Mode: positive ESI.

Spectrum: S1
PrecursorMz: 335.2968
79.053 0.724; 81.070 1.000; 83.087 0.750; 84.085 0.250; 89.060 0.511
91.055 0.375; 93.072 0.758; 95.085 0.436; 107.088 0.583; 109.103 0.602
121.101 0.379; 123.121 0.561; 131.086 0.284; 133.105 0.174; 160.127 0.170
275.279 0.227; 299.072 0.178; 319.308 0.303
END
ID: Likely formula C22H38O2 ([M+H]+, ion C22H39O2+). Much of the strong signal is not assigned to this ion. Elutes at 246 s.

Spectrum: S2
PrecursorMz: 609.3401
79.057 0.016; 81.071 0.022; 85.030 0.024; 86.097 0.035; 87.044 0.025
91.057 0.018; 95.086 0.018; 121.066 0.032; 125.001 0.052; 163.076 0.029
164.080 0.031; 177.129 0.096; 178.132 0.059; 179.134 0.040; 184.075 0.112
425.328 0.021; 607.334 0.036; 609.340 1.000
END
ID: Small ions: 95.086 C7H11+, 87.044 C4H7O2+, 86.097 C5H12N+, 81.071 C6H9+. No formula scored well. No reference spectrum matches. Elutes at 240 s.

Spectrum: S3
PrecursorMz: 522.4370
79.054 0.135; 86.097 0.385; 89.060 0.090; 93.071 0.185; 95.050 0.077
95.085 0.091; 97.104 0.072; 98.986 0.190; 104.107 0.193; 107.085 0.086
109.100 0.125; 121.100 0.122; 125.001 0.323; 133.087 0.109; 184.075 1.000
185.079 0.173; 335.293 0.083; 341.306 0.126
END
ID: Small ions: 104.107 C5H14NO+, 93.071 C7H9+, 89.060 C4H9O2+, 86.097 C5H12N+. No formula scored well. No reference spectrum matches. Elutes at 239 s.

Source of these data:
Mass spectrometer: maXis
Run details: run type: blank
Study: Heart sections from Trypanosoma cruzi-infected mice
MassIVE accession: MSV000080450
